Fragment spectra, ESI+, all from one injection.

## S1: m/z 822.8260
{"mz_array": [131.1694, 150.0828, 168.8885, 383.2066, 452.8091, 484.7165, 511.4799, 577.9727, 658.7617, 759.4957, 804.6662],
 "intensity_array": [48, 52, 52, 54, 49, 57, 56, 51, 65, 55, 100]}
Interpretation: Tentative composition C53H108NO4+. This scan alone may not settle the call. Retention 1839 s.

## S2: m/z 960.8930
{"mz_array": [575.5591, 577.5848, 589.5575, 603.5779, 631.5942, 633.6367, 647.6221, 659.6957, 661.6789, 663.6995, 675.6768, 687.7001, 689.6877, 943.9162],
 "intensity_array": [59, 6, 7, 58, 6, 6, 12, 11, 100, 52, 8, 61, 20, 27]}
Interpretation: Tentative composition C61H118NO6+. Retention 1839 s.

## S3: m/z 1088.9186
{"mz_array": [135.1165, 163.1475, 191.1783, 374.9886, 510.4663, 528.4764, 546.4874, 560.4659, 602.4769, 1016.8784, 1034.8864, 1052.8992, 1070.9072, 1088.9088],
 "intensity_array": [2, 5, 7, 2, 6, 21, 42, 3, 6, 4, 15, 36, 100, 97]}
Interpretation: Mass differences fit H2O to 1070.9072, 2 H2O to 1052.8992, 3 H2O to 1034.8864. Retention 1840 s.

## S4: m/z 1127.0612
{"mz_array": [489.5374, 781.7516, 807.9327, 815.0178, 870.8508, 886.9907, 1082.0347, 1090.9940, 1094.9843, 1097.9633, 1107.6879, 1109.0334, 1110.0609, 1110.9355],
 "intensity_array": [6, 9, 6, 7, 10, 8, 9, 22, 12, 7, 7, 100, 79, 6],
 "annotation": ["C35H69+", "", "", "", "", "", "", "", "", "", "", "C73H136O6+•", "C73H139NO5+•", ""]}
Interpretation: Tentative composition C73H140NO6+. This scan alone may not settle the call. Retention 1842 s.

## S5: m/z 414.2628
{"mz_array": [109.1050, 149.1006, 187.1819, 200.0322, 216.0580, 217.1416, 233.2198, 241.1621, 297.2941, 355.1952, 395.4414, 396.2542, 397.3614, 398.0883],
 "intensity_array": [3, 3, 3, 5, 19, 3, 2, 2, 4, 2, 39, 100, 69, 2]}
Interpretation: Tentative composition C25H36NO4+. Retention 1844 s.

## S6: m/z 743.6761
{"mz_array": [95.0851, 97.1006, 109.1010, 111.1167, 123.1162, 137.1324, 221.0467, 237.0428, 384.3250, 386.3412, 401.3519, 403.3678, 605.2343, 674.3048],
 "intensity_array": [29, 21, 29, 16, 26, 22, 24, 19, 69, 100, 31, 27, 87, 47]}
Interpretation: Small ions: 137.1324 C10H17+, 123.1162 C9H15+, 111.1167 C8H15+, 109.1010 C8H13+, 97.1006 C7H13+, 95.0851 C7H11+. Retention 1844 s.

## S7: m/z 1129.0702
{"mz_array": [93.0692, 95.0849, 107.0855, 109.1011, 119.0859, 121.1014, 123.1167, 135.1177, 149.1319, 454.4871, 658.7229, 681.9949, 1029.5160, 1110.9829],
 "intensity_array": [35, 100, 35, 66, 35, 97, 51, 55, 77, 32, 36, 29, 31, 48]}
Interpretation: Tentative composition C73H140NO6+. What was isolated is the M+2 isotope of that ion. Retention 1845 s.

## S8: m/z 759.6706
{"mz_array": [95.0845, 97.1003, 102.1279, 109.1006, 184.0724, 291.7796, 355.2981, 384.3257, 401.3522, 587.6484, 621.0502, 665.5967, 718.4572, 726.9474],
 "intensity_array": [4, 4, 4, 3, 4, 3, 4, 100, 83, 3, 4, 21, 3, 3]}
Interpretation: Candidate ion formulas, none certain: C44H92N2O5P+ (76% of fragment height); C51H87N2O2+ (72% of fragment height). Retention 1846 s.

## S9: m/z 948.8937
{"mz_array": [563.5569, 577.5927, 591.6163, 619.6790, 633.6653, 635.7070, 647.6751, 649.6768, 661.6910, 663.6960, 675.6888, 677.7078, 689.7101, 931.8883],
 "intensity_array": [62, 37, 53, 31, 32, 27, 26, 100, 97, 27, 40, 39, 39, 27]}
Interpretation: Tentative composition C60H118NO6+. Retention 1848 s.

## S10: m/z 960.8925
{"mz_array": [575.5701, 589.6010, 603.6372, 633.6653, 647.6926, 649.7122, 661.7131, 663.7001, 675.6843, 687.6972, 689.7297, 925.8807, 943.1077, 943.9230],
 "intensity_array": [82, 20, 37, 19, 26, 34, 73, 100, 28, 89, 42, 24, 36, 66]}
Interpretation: Tentative composition C61H118NO6+. Retention 1850 s.

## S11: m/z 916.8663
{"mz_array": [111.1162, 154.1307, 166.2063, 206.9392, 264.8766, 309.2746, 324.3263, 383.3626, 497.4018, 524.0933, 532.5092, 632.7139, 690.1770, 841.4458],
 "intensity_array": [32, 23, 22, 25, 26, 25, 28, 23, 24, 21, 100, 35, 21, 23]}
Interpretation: Ion formula C59H114NO5+; adduct and structure open. This scan alone may not settle the call. Retention 1850 s.

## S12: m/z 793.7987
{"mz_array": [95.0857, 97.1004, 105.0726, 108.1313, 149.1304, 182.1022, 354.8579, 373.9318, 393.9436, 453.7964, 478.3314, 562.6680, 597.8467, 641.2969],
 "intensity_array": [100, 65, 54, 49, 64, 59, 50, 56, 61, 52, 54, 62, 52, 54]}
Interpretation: Tentative composition C52H105O4+. This scan alone may not settle the call. Retention 1852 s.

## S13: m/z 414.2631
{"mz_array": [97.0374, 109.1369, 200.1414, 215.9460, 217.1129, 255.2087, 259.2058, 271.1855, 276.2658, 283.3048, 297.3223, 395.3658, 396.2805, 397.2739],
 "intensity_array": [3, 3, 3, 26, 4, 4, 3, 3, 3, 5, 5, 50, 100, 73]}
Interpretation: Ion formula C25H36NO4+; adduct and structure open. This scan alone may not settle the call. Much of the strong signal is not assigned to this ion. Retention 1854 s.

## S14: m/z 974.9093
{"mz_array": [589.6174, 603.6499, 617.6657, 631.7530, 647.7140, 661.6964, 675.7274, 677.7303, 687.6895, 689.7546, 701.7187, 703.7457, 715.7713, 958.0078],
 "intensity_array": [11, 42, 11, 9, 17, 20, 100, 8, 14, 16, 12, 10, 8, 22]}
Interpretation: Tentative composition C62H120NO6+. Retention 1855 s.

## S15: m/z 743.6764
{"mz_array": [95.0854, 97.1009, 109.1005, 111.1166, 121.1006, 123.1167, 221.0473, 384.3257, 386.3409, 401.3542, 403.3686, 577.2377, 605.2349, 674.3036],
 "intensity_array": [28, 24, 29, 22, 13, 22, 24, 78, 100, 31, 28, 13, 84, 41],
 "annotation": ["C7H11+", "C7H13+", "C8H13+", "C8H15+", "C9H13+", "C9H15+", "", "C26H42NO+", "C26H44NO+", "", "C26H47N2O+", "", "", ""]}
Interpretation: Tentative composition C49H88N2NaO+. This scan alone may not settle the call. Retention 1855 s.

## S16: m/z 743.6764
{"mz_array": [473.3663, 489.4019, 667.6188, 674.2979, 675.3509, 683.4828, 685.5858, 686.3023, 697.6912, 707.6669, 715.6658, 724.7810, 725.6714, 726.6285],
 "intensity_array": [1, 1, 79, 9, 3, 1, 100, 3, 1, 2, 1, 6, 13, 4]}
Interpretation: Tentative composition C49H88N2NaO+. This scan alone may not settle the call. Retention 1855 s.

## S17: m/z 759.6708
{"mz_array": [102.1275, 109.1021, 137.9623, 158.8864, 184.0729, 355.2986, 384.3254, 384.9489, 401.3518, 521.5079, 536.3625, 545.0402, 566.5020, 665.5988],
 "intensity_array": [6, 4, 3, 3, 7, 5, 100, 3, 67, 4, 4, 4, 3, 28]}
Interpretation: Small ions: 102.1275 C6H16N+. Candidate ion formulas, none certain: C44H92N2O5P+ (70% of fragment height). Retention 1856 s.

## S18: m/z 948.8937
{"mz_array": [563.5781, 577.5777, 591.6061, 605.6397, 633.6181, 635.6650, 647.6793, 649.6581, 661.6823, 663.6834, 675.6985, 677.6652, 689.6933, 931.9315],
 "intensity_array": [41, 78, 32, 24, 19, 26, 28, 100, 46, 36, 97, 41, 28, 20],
 "annotation": ["", "", "C40H79O2+", "", "C42H81O3+", "C43H87O2+", "", "", "C45H89O2+", "", "C46H91O2+", "", "", ""]}
Interpretation: Tentative composition C60H118NO6+. Retention 1859 s.

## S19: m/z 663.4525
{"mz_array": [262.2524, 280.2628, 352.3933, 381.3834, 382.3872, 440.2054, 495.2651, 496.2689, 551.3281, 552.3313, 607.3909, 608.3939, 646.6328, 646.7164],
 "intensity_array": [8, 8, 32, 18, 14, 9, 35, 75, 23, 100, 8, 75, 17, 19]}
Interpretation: Ion formula C42H64O4P+; adduct and structure open. Retention 1862 s.

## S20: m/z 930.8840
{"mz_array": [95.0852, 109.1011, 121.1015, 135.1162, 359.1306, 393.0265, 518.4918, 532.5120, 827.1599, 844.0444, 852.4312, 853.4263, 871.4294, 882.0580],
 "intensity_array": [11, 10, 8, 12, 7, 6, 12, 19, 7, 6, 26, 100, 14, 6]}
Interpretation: Tentative composition C60H116NO5+. This scan alone may not settle the call. Retention 1862 s.

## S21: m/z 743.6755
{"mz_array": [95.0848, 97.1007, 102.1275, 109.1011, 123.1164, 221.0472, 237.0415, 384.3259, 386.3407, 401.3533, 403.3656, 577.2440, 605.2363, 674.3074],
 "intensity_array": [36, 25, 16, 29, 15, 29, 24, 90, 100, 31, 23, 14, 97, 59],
 "annotation": ["C7H11+", "C7H13+", "C6H16N+", "C8H13+", "C9H15+", "", "", "C26H42NO+", "C26H44NO+", "C26H45N2O+", "", "", "", ""]}
Interpretation: Ion formula C49H88N2NaO+; adduct and structure open. This scan alone may not settle the call. Retention 1865 s.

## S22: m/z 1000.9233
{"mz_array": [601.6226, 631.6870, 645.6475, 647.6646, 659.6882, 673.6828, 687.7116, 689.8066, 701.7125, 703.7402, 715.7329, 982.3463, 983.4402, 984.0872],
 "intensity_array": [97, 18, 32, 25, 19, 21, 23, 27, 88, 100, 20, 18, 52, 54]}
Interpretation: Tentative composition C64H122NO6+. Retention 1868 s.

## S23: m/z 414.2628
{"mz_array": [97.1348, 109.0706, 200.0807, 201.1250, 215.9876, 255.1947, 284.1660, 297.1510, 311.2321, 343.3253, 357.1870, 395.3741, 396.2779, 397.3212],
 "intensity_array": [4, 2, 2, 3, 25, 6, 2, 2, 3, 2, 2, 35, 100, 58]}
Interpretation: Ion formula C25H36NO4+; adduct and structure open. This scan alone may not settle the call. Much of the strong signal is not assigned to this ion. Retention 1875 s.

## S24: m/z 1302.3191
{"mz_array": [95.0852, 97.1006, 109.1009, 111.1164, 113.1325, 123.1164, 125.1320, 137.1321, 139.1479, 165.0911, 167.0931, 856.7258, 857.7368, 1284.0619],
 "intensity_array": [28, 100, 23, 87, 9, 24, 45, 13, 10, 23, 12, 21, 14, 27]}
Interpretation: Small ions: 165.0911 C10H13O2+, 139.1479 C10H19+, 137.1321 C10H17+, 125.1320 C9H17+, 123.1164 C9H15+, 113.1325 C8H17+, 111.1164 C8H15+, 109.1009 C8H13+, 97.1006 C7H13+, 95.0852 C7H11+. Retention 1875 s.

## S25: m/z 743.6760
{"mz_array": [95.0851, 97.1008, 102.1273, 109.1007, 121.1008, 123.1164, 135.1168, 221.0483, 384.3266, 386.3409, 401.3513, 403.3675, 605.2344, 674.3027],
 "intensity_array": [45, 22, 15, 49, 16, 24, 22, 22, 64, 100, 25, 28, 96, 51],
 "annotation": ["C7H11+", "C7H13+", "C6H16N+", "C8H13+", "C9H13+", "C9H15+", "C10H15+", "", "C26H42NO+", "C26H44NO+", "C26H45N2O+", "C26H47N2O+", "", ""]}
Interpretation: Tentative composition C49H88N2NaO+. This scan alone may not settle the call. Retention 1875 s.

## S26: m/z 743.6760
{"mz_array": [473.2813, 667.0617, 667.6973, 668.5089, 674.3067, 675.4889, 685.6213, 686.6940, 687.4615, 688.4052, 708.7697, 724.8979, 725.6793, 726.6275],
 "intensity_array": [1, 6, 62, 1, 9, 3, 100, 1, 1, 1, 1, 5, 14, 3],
 "annotation": ["", "", "", "", "", "", "C47H82NaO+ loss of C2H6N2", "", "", "", "", "", "", ""]}
Interpretation: Tentative composition C49H88N2NaO+. This scan alone may not settle the call. Retention 1876 s.

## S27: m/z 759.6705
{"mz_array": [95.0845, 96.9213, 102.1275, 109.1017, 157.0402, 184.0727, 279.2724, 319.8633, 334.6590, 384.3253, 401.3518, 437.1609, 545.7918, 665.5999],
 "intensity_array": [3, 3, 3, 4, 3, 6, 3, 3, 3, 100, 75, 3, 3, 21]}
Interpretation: Candidate ion formulas, none certain: C44H92N2O5P+ (69% of fragment height). Retention 1876 s.

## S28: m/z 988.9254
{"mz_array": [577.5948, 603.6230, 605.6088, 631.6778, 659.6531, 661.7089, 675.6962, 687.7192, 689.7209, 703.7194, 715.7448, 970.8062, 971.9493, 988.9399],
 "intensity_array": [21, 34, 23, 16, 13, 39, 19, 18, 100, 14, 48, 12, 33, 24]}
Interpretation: Tentative composition C63H122NO6+. Retention 1879 s.

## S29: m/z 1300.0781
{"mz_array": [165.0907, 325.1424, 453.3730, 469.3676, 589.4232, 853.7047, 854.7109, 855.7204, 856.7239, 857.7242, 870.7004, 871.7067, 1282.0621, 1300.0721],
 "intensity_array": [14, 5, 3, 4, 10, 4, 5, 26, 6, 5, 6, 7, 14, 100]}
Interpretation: Unknown. Retention 1880 s.

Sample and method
Source given for the study: soil microbial community
Acquired on: LTQ Orbitrap Velos Pro
Preparation in this study: Soil extracted with MPLEx (chloroform/methanol/water); lipid layer analysed by reversed-phase LC-MS/MS (CSH C18, 34 min gradient) on an LTQ Orbitrap Velos Pro, positive mode, HCD and CID.
Treatment: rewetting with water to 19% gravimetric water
Time: 90 min after wet-up
Method: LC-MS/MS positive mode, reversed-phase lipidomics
Material: arid grassland soil
Data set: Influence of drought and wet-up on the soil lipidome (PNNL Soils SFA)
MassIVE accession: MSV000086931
